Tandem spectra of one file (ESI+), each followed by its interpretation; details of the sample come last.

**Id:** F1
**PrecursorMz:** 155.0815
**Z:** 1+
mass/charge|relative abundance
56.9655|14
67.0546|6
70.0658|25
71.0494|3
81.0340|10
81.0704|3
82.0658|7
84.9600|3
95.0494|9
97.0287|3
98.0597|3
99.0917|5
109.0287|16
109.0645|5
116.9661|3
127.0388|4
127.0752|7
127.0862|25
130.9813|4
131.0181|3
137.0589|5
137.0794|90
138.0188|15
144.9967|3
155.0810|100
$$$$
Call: Ion formula C7H11N2O2+; adduct and structure open. RT = 0.3 min

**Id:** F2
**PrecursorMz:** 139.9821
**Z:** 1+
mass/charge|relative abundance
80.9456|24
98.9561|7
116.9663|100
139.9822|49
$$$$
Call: Likely inorganic or metal-containing ion. Confidence 0.80. RT = 0.1 min

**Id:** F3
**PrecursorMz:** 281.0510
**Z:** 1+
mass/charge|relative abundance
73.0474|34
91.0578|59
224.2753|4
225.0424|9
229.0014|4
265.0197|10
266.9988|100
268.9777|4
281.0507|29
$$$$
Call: Likely siloxane background ion. Confidence 0.95. RT = 0.2 min

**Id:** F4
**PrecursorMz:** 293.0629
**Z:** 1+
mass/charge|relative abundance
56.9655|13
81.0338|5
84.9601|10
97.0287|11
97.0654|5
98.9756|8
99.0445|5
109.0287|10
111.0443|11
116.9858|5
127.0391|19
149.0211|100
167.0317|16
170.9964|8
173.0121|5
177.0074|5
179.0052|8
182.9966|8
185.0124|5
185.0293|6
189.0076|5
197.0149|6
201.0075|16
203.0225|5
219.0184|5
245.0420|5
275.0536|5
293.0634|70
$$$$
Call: C12H14NaO7+; most likely C12H14O7 as [M+Na]+. No structure assigned. Confidence 0.75. RT = 0.3 min.
Annotated peaks: 293.0634 = C12H14NaO7+ precursor; 275.0536 = C12H12NaO6+ (loss of H2O); 245.0420 = C11H10NaO5+ (loss of CH4O2); 167.0317 = C6H8NaO4+; 149.0211 = C6H6NaO3+; 127.0391 = C6H7O3+; 111.0443 = C6H7O2+; 109.0287 = C6H5O2+; 99.0445 = C5H7O2+; 97.0654 = C6H9O+; 97.0287 = C5H5O2+; 81.0338 = C5H5O+
Ranked candidates for C12H14O7 [M+Na]+: OCc1ccc(C(O)OC(O)c2ccc(CO)o2)o1 (in silico) (0.12); other (0.88)

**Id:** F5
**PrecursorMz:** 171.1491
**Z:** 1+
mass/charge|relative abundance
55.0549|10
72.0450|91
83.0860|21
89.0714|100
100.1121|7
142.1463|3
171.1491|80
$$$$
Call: C9H19N2O+; most likely C9H18N2O as [M+H]+. No structure assigned. Confidence 0.90. RT = 0.1 min.
Annotated peaks: 171.1491 = C9H19N2O+ precursor; 100.1121 = C6H14N+ (loss of C3H5NO); 89.0714 = C3H9N2O+ (loss of C6H10); 83.0860 = C6H11+ (loss of C3H8N2O); 72.0450 = C3H6NO+ (loss of C6H13N); 55.0549 = C4H7+
Ranked candidates for C9H18N2O [M+H]+: 3-Cyclohexyl-1,1-dimethylurea, CN(C)C(=O)NC1CCCCC1 (0.28); other (0.72)

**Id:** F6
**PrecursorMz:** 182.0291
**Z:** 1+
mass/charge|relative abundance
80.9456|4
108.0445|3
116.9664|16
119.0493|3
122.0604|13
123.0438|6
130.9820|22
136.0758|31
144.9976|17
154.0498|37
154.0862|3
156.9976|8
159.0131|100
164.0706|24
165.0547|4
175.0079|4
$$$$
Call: Likely inorganic or metal-containing ion. This scan alone may not settle the call. Confidence 0.78. RT = 0.4 min

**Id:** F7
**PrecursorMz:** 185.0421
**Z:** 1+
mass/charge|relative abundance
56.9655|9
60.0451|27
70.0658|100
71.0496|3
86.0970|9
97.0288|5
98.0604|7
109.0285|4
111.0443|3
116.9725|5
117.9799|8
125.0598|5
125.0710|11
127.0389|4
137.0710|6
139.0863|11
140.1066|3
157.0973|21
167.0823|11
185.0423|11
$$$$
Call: No confident match or formula. RT = 0.3 min

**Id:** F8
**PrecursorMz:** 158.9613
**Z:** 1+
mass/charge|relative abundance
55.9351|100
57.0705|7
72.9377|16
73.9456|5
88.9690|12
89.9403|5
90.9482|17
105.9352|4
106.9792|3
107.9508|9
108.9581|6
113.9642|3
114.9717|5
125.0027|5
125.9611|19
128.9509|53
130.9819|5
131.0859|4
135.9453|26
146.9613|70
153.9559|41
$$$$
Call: Likely inorganic or metal-containing ion. Confidence 0.80. RT = 0.2 min

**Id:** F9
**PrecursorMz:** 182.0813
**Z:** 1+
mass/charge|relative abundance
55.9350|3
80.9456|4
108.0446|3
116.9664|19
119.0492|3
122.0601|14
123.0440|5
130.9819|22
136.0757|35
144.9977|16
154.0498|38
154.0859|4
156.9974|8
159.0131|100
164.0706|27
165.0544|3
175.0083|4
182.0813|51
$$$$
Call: C9H12NO3+; most likely C9H11NO3 as [M+H]+. No structure assigned. RT = 0.4 min

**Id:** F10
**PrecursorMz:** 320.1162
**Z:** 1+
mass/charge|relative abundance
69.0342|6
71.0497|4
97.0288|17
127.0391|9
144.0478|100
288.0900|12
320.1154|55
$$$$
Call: Mass differences fit CH4O to 288.0900. Formula candidates: C13H22NO6S+ (score 0.87, explains 80%). If right, neutral C13H21NO6S, [M+H]+. Assuming C13H22NO6S+: assigned ions: 288.0900 C12H18NO5S+, 144.0478 C6H10NOS+, 127.0391 C6H7O3+, 97.0288 C5H5O2+, 69.0342 C4H5O+. RT = 0.3 min

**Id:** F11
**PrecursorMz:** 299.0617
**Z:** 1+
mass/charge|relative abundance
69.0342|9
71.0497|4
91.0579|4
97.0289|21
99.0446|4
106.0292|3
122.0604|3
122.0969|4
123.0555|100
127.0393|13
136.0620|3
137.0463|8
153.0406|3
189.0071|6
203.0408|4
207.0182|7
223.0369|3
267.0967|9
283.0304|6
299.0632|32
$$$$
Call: Low-mass fragments fit 137.0463 C5H5N4O+, 97.0289 C5H5O2+. Formula candidates: C10H11N4O7+ (score 0.16, explains 56%). RT = 0.4 min

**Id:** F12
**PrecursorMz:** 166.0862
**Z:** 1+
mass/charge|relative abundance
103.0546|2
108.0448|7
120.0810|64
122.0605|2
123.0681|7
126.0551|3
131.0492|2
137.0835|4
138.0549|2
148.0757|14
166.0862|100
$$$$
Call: Likely Phenylalanine, NC(Cc1ccccc1)C(=O)O (C9H11NO2, [M+H]+). Confidence 0.74. RT = 0.3 min.
Annotated peaks: 166.0862 = C9H12NO2+ precursor; 148.0757 = C9H10NO+ (loss of H2O); 126.0551 = C6H8NO2+ (loss of C3H4); 123.0681 = C7H9NO+•; 120.0810 = C8H10N+ phenylalanine immonium; 108.0448 = C6H6NO+ (loss of C3H6O)
Ranked candidates for C9H11NO2 [M+H]+: Phenylalanine, NC(Cc1ccccc1)C(=O)O (0.74); other (0.26)

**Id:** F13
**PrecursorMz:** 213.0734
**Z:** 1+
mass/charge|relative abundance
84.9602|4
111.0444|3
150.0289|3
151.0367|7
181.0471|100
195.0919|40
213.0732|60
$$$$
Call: C8H14NaO5+; most likely C8H14O5 as [M+Na]+. No structure assigned. Confidence 0.89. RT = 0.3 min.
Annotated peaks: 213.0732 = C8H14NaO5+ precursor; 181.0471 = C7H10NaO4+ (loss of CH4O); 151.0367 = C6H8NaO3+ (loss of C2H6O2)

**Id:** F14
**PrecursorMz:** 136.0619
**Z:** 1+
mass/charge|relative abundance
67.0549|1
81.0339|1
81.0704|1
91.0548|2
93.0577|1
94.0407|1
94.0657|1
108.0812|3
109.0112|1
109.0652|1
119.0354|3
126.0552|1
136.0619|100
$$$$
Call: Ion formula C5H6N5+; adduct and structure open. RT = 0.4 min

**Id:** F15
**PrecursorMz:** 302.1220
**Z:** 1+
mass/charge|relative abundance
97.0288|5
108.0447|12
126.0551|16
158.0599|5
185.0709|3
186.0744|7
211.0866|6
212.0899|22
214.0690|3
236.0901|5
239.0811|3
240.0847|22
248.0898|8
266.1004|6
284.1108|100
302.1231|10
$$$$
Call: C11H21NNaO7+; most likely C11H21NO7 as [M+Na]+. No structure assigned. This scan alone may not settle the call. Confidence 0.80. RT = 0.3 min.
Annotated peaks: 302.1231 = C11H21NNaO7+ precursor; 284.1108 = C11H19NNaO6+ (loss of H2O); 240.0847 = C9H15NNaO5+ (loss of C2H6O2); 212.0899 = C8H15NNaO4+ (loss of C3H6O3); 186.0744 = C6H13NNaO4+; 158.0599 = C10H8NO+; 126.0551 = C6H8NO2+; 108.0447 = C6H6NO+; 97.0288 = C5H5O2+
Ranked candidates for C11H21NO7 [M+Na]+: CC(C)C(NC(C=O)C(O)C(O)C(O)CO)C(=O)O (0.11); CC(C)C(NC1OC(CO)C(O)C(O)C1O)C(=O)O (0.06); other (0.83)

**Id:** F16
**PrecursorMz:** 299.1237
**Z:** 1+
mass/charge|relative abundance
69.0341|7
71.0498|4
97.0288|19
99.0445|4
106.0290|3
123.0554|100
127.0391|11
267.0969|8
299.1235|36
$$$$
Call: C13H19N2O6+; most likely C13H19N2O6 as [M]+. No structure assigned. Confidence 0.75. RT = 0.3 min.
Annotated peaks: 299.1235 = C13H19N2O6+ precursor; 127.0391 = C6H7O3+; 123.0554 = C6H7N2O+; 97.0288 = C5H5O2+; 71.0498 = C4H7O+; 69.0341 = C4H5O+
Ranked candidates for C13H19N2O6 [M]+: COC1OC(C[n+]2cccc(C(N)=O)c2)C(O)C(O)C1O (in silico) (0.16); COC1OC(CO)C(O)C(O)C1[n+]1cccc(C(N)=O)c1 (in silico) (0.04); other (0.80)

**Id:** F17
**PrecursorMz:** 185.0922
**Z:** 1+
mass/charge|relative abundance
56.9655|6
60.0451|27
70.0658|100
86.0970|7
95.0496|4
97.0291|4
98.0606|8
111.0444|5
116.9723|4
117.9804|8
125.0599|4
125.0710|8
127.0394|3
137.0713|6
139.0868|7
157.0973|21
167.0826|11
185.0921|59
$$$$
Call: C8H13N2O3+; most likely C8H12N2O3 as [M+H]+. No structure assigned. Confidence 0.83. RT = 0.3 min.
Annotated peaks: 185.0921 = C8H13N2O3+ precursor; 167.0826 = C8H11N2O2+ (loss of H2O); 157.0973 = C7H13N2O2+ (loss of CO); 139.0868 = C7H11N2O+ (loss of CH2O2); 137.0713 = C7H9N2O+ (loss of CH4O2); 125.0710 = C6H9N2O+ (loss of C2H4O2); 125.0599 = C7H9O2+ (loss of CH4N2O); 111.0444 = C6H7O2+ (loss of C2H6N2O); 98.0606 = C5H8NO+ (loss of C3H5NO2); 97.0291 = C5H5O2+ (loss of C3H8N2O); 86.0970 = C5H12N+ (loss of C3HNO3); 70.0658 = C4H8N+; 60.0451 = C2H6NO+
Ranked candidates for C8H12N2O3 [M+H]+: O=C1NC(CO)C(=O)N2CCCC12 (0.49); other (0.51)

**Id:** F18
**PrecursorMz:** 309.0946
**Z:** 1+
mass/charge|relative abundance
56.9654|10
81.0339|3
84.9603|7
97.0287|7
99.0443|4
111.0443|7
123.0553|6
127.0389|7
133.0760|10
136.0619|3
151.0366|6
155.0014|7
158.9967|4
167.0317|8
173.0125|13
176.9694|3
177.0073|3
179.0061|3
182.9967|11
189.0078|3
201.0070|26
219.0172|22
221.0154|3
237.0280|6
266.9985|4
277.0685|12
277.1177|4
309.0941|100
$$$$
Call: Reads as calcium adduct ion (CaC7H22N2O7Na+). Confidence 0.60. RT = 0.3 min

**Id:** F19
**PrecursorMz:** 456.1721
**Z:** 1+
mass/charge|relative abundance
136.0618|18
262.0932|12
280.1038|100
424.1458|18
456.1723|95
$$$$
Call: Mass differences fit CH4O to 424.1458. Low-mass fragments fit 136.0618 C5H6N5+. Commonly read as 136.0618 (protonated adenine), though other structures fit. Formula candidates: C18H26N5O9+ (score 0.48, explains 95%). RT = 0.3 min

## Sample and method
Listed for the study as a whole: Botrytis cinerea, Bacillus subtilis
Acquired on: Q Exactive HF
Method: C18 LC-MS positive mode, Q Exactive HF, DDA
Dataset: Botrytis-Bacillus - Interaction
